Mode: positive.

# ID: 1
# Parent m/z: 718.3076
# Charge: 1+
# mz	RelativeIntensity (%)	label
121.0648	17
131.0493	12	C9H7O+
137.0597	100
138.0632	7
149.0598	6	C9H9O2+
151.0390	14	C8H7O3+
151.0753	17	C9H11O2+
161.0597	15	C10H9O2+
163.0755	9	C10H11O2+
165.0546	37	C9H9O3+
167.0705	12	C9H11O3+
175.0749	8	C11H11O2+
177.0559	6
179.0699	8	C10H11O3+
181.0492	10	C9H9O4+
189.0908	6	C12H13O2+
191.0704	6	C11H11O3+
195.1012	12	C11H15O3+
219.1014	11	C13H15O3+
265.0859	7	C17H13O3+
285.1118	8	C17H17O4+
297.1114	17	C18H17O4+
309.1096	7
311.1280	8	C19H19O4+
327.1221	6	C19H19O5+
367.1539	6	C22H23O5+
479.2064	10	C28H31O7+
491.2094	6	C22H35O12+
Interpretation: Ion C36H48NO14+, likely [M+NH4]+ of C36H44O14; structure open. Observed at 2.9 min.

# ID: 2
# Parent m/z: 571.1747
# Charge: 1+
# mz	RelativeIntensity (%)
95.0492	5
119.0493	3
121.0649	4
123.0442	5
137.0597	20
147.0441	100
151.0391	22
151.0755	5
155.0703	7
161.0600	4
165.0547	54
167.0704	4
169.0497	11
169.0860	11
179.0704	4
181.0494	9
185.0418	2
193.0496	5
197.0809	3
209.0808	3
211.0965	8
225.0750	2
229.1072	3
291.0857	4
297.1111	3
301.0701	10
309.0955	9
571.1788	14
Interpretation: Candidate ion formulas, none certain: C36H27O7+ (score 0.18, explains 100%). Observed at 2.8 min.

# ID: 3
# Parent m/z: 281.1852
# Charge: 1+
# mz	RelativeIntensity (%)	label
69.0338	2	C4H5O+
71.0494	4	C4H7O+
98.9753	6
107.0492	2	C7H7O+
116.9860	3
127.0388	2	C6H7O3+
131.0490	2	C9H7O+
137.0596	17
151.0752	2	C9H11O2+
158.9970	2
169.0335	3
175.0755	2
177.1386	17	C11H17N2+
178.0387	8
189.0551	2
189.0912	3	C12H13O2+ loss of C3H12N2O
205.1340	5	C12H17N2O+ loss of C3H8O2
218.0571	2
219.0180	3
221.0786	2
223.1441	17	C12H19N2O2+ loss of C3H6O
224.1470	2
233.0806	9
234.0856	2
237.0274	2
263.0909	3
263.1753	6	C15H23N2O2+ loss of H2O
281.1855	100	precursor
Interpretation: Ion C15H25N2O3+, likely [M+H]+ of C15H24N2O3; structure open. Observed at 2.4 min.
Candidates for C15H24N2O3 [M+H]+, with the chance of each: Mefexamide, CCN(CC)CCNC(=O)COc1ccc(OC)cc1: 0.10; something else: 0.90

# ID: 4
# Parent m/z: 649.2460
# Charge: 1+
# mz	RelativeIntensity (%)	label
85.0284	7	C4H5O2+
97.0283	2	C5H5O2+
121.0646	23
137.0597	19
140.0680	12	C5H11NNaO2+
145.0646	2	C10H9O+
149.0592	4	C9H9O2+
151.0388	13	C8H7O3+
161.0598	6	C10H9O2+
163.0390	6	C9H7O3+
163.0753	3	C10H11O2+
165.0547	10	C9H9O3+
167.0702	22	C9H11O3+
173.0594	12	C11H9O2+
177.0544	13	C10H9O3+
181.0492	11
189.0918	2	C12H13O2+
209.0814	8
217.0866	6	C13H13O3+
219.1020	4	C13H15O3+
233.0807	28
245.0801	2
301.1069	2
369.1321	6
387.1459	2
433.1528	5
574.2007	2
649.2463	100	precursor
Interpretation: Tentative composition C31H38N4NaO10+. Another ion of the same compound would help confirm this. Observed at 2.6 min.

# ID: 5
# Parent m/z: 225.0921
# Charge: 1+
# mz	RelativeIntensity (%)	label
68.9974	3	C3HO2+
91.0543	8	C7H7+
93.0700	2	C7H9+
95.0492	6	C6H7O+
103.0543	2	C8H7+
115.0543	19	C9H7+
116.0573	2
119.0492	3	C8H7O+
123.0440	5	C7H7O2+
137.0963	2
139.0390	12
147.0441	18	C9H7O2+ loss of C6H6
148.0477	2
149.0962	2
151.0391	7
155.0856	4	C12H11+ loss of C3H2O2
157.1015	1
165.0547	15
166.0583	2
167.0706	2
179.0853	4	C14H11+ loss of CH2O2
182.0728	2
189.1274	2
197.0961	14	C14H13O+ loss of CO
198.0996	2
207.1378	4
210.0676	3	C14H10O2+•
225.0914	100	precursor
Interpretation: Ion C15H13O2+, likely [M+H]+ of C15H12O2; structure open. Observed at 2.7 min.
Candidates for C15H12O2 [M+H]+, with the chance of each: 3-phenyl-4H-chromen-7-ol, Oc1ccc2c(c1)OC=C(c1ccccc1)C2: 0.10; 2-phenyl-2H-chromen-7-ol, Oc1ccc2c(c1)OC(c1ccccc1)C=C2 (in silico): 0.04; something else: 0.86

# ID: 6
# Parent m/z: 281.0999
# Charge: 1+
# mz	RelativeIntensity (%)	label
69.0339	2	C4H5O+
95.0856	1	C7H11+
107.0491	1	C7H7O+
121.0648	1
127.0391	3	C6H7O3+
131.0857	1	C10H11+
136.0756	1
137.0597	1
147.0443	1	C9H7O2+
147.1166	1
151.0392	1	C8H7O3+
159.0806	1	C11H11O+
165.0546	1	C9H9O3+
167.0703	3	C9H11O3+
175.1109	2
187.0756	1	C12H11O2+ loss of H7NaO4
189.1274	2
199.1116	2
217.1224	4
221.0810	3	C12H13O4+ loss of H5NaO2
221.1180	1
231.0991	2
233.0816	2
235.1306	1
263.0923	2
263.1279	7
264.1311	1
281.0996	100	precursor
Interpretation: Ion C12H18NaO6+, likely [M+Na]+ of C12H18O6; structure open. Observed at 2.9 min.

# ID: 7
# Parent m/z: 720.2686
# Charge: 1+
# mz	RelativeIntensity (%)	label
121.0646	3
137.0596	100
138.0630	7
151.0389	12	C8H7O3+
165.0546	23	C9H9O3+
193.0495	3
225.0756	8	C11H13O5+
397.1644	3
Interpretation: Tentatively CC=C1C(OC2OC(CO)C(O)C(O)C2O)OC=C(C(=O)OC)C1CC(=O)OCCc1ccc(O)c(OC2OC(CO)C(O)C(O)C2O)c1 or a related isomer (C31H42O18, [M+NH4]+). Observed at 2.6 min.
Candidates for C31H42O18 [M+NH4]+, with the chance of each: CC=C1C(OC2OC(CO)C(O)C(O)C2O)OC=C(C(=O)OC)C1CC(=O)OCCc1ccc(O)c(OC2OC(CO)C(O)C(O)C2O)c1: 0.27; CC=C1C(OC2OC(CO)C(O)C(O)C2O)OC=C(C(=O)OC)C1CC(=O)OCCc1ccc(OC2OC(CO)C(O)C(O)C2O)c(O)c1: 0.13; something else: 0.60

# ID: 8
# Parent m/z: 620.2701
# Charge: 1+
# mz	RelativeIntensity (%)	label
131.0491	5	C9H7O+
133.0282	5	C8H5O2+
137.0597	40
145.0647	11	C10H9O+
151.0392	7	C8H7O3+
161.0596	4	C10H9O2+
165.0548	11	C9H9O3+
167.0703	26	C9H11O3+
173.0597	32	C11H9O2+
175.0753	6	C11H11O2+
177.0545	8	C10H9O3+
181.0498	7	C9H9O4+
187.0753	11	C12H11O2+
189.0914	5	C12H13O2+
191.0700	5	C11H11O3+
197.0808	5	C10H13O4+
201.0539	5	C12H9O3+
205.0859	11	C12H13O3+
217.0861	17	C13H13O3+
233.0808	100	C13H13O4+
234.0841	15
245.0805	11	C14H13O4+
277.0853	4	C18H13O3+
301.1065	14	C17H17O5+
307.0947	6	C19H15O4+
339.1218	7	C20H19O5+
369.1333	14	C21H21O6+
387.1440	9	C21H23O7+
Interpretation: Tentative composition C31H42NO12+. Observed at 2.7 min.

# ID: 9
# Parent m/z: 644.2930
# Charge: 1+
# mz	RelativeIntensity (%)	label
71.0494	6	C4H7O+
85.0285	8	C4H5O2+
137.0596	4
145.0285	3
151.0753	3
161.0598	3
163.0390	100	C9H7O3+
164.0423	44
165.0435	5
167.0701	10	C9H11O3+
177.0910	19	C11H13O2+
181.0497	7
181.0857	11	C10H13O3+
182.0531	3
189.0909	11	C12H13O2+
193.0857	10	C11H13O3+
221.1170	3
267.1227	3
285.1101	3
317.1376	3
325.0914	3
326.0945	3
343.1544	4
360.1559	4
361.1640	17
362.1675	3
435.2007	13
436.2058	3
Interpretation: Ion C31H42N5O10+, likely [M+H]+ of C31H41N5O10; structure open. This scan alone may not settle the call. Observed at 2.6 min.
Candidates for C31H41N5O10 [M+H]+, with the chance of each: CC(C)C(NC(=O)C(Cc1ccccc1)NC(=O)C(Cc1ccc(O)cc1)NC(=O)C(CO)NC(=O)C(N)CCC(=O)O)C(=O)O (in silico): 0.17; something else: 0.83

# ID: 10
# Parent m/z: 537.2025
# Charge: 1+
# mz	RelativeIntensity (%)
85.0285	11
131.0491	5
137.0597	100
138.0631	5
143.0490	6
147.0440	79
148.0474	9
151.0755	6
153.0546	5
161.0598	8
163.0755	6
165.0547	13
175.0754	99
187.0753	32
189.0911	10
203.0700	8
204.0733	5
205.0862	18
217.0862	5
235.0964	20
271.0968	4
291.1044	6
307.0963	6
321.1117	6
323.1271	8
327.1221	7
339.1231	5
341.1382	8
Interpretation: Tentative composition C30H31O9+. What was isolated is the M+2 isotope of that ion. Observed at 2.8 min.

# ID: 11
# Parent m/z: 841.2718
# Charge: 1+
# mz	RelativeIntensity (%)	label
85.0284	23	C4H5O2+
121.0647	21
127.0391	9	C6H7O3+
137.0599	31
145.0494	7	C6H9O4+
149.0598	7	C9H9O2+
151.0388	24	C8H7O3+
161.0600	21	C10H9O2+
163.0391	14	C9H7O3+
165.0547	100	C9H9O3+
166.0582	33
167.0582	8
167.0704	19	C9H11O3+
177.0544	15	C10H9O3+
181.0493	25	C9H9O4+
183.0656	14	C9H11O4+
193.0864	17	C11H13O3+
205.0469	15	C9H10NaO4+
205.0856	7	C12H13O3+
209.0807	15	C11H13O4+
225.0762	6	C11H13O5+
271.0964	8	C16H15O4+
331.1175	9	C18H19O6+
455.1501	8
647.1938	15	C29H36NaO15+
679.2210	40	C30H40NaO16+
680.2266	16
841.2728	19	precursor
Interpretation: Tentative composition C36H50NaO21+. Another ion of the same compound would help confirm this. Observed at 2.7 min.

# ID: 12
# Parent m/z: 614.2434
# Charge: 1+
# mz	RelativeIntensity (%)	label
107.0490	9	C7H7O+
133.0646	8	C9H9O+
137.0597	7
161.0597	46	C10H9O2+
162.0632	4
165.0546	12	C9H9O3+
167.0702	100	C9H11O3+
168.0736	10
177.0910	9	C11H13O2+
181.0494	59	C9H9O4+
182.0528	5
187.0751	8	C12H11O2+
189.0546	4	C11H9O3+
193.0858	37	C11H13O3+
205.0860	6	C12H13O3+
219.1010	6	C13H15O3+
221.0812	12	C12H13O4+
233.0807	49	C13H13O4+
234.0844	5
235.0962	22	C13H15O4+
251.0907	12	C13H15O5+
263.0909	16	C14H15O5+
281.1009	6	C14H17O6+
387.1432	9	C21H23O7+
399.1442	8
417.1542	47	C22H25O8+
418.1574	12
435.1648	4	C22H27O9+
Interpretation: Tentatively COc1cc(C(=O)C2COC(c3cc(OC)c(OC4OC(CO)C(O)C(O)C4O)c(OC)c3)C2CO)cc(OC)c1O or a related isomer (C28H36O14, [M+NH4]+). Class: Lignan glycosides. Observed at 2.5 min.

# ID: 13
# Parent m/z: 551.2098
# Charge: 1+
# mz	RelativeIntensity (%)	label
107.0489	2	C7H7O+
121.0648	26
122.0684	3
131.0491	2	C9H7O+
137.0596	13
138.0633	2
147.0436	3	C9H7O2+
151.0388	9	C8H7O3+
151.0748	3	C9H11O2+
152.0424	2
161.0595	4	C10H9O2+
163.0755	2	C10H11O2+
165.0546	8	C9H9O3+
166.0581	3
167.0702	10	C9H11O3+
175.0750	2	C11H11O2+
177.0542	3	C10H9O3+
179.0700	2	C10H11O3+
181.0493	3	C9H9O4+
191.0700	3	C11H11O3+
193.0851	2	C11H13O3+
251.0887	3	C11H16NaO5+
341.1369	2	C18H22NaO5+
359.1493	3	C20H23O6+
371.1487	2
389.1563	2	C19H26NaO7+
431.1515	4	C17H28NaO11+
551.2092	100	precursor
Interpretation: Tentative composition C25H36NaO12+. The call may need more than this one scan. Observed at 2.9 min.

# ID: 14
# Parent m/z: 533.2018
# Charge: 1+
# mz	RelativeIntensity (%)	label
85.0285	4
107.0492	7	C7H7O+
129.0698	4	C10H9+
133.0648	3
137.0596	2
159.0804	3
161.0597	11	C10H9O2+
167.0702	100	C9H11O3+
168.0736	9
175.0753	22	C11H11O2+
176.0786	3
177.0547	2
187.0753	30	C12H11O2+
188.0786	4
191.0701	10	C11H11O3+
199.0751	8	C13H11O2+
249.0907	5	C17H13O2+
261.0907	3
277.0853	3
281.1165	11	C18H17O3+
289.0853	4
309.1112	11	C19H17O4+
310.1159	4
321.1116	7	C20H17O4+
322.1170	3
341.1382	19	C20H21O5+
342.1420	4
353.1383	7	C21H21O5+
Interpretation: Tentatively COc1cc(C2Oc3c(OC)cc(C=CCO)cc3C2COC2OC(CO)C(O)C(O)C2O)cc(OC)c1O or a related isomer (C27H34O12, [M+H-H2O]+). Observed at 2.5 min.

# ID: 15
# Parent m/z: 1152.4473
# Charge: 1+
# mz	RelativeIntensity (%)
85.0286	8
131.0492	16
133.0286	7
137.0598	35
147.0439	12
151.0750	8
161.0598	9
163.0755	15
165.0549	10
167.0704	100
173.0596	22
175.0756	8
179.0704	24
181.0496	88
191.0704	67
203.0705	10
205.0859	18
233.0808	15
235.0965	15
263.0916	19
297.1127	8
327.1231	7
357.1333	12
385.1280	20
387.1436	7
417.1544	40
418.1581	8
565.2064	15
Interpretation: By mass alone: 85.0286 C4H5O2+. Observed at 2.8 min.

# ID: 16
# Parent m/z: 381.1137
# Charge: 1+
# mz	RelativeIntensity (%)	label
85.0285	2	C4H5O2+
121.0648	2
131.0493	2	C9H7O+
137.0595	3
147.0442	1	C9H7O2+
149.0589	1	C9H9O2+
151.0391	2	C8H7O3+
161.0596	1	C10H9O2+
163.0757	2	C10H11O2+
165.0550	2	C9H9O3+
167.0705	2	C9H11O3+
177.0890	3	C9H14NaO2+
179.0704	4	C10H11O3+
180.0738	2
181.0494	11	C9H9O4+
181.0850	1	C10H13O3+
182.0529	8
189.0903	1	C12H13O2+
193.0847	1	C11H13O3+
207.0653	8	C11H11O4+
208.0685	9
219.1014	4	C13H15O3+
221.0785	7	C10H14NaO4+
302.1099	1
334.1360	1
341.0999	2
363.1062	5	C16H20NaO8+ loss of H2O
381.1154	100	precursor
Interpretation: Ion C16H22NaO9+, likely [M+Na]+ of C16H22O9; structure open. Observed at 2.5 min.

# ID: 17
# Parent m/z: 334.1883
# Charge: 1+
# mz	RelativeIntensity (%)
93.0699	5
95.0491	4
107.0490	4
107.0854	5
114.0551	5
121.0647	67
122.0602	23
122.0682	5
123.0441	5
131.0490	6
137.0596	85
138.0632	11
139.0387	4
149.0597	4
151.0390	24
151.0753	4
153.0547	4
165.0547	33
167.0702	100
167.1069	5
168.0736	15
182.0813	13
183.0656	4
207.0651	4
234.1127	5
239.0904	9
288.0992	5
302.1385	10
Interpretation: By mass alone: 122.0602 C7H8NO+, 107.0854 C8H11+, 93.0699 C7H9+. Observed at 2.4 min.

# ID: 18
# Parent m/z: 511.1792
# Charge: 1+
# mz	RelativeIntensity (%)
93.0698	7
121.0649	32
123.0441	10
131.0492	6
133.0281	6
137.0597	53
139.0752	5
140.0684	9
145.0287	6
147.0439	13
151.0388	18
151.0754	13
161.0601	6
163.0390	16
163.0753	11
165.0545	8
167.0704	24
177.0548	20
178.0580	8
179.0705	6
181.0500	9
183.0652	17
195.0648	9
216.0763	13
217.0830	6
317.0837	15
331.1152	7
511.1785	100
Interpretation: Mass differences fit C6H12O6 to 331.1152. By mass alone: 93.0698 C7H9+. Observed at 2.8 min.

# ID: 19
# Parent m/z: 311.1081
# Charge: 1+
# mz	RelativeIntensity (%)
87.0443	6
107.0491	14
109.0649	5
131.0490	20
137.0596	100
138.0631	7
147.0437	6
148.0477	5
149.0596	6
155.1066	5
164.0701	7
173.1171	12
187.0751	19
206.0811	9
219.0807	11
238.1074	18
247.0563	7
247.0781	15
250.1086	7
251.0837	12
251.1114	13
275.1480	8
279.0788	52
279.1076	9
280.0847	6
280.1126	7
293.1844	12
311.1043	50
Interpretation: Likely calcium adduct ion: CaC16H19N2O2+. Observed at 2.4 min.

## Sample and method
Sample origin: Mus musculus
Mass spectrometer: Q Exactive
Study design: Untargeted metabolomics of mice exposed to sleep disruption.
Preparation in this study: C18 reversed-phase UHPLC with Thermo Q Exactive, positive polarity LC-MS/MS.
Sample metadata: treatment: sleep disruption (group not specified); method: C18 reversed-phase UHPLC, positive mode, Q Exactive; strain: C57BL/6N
Project: ONR MouseStudy
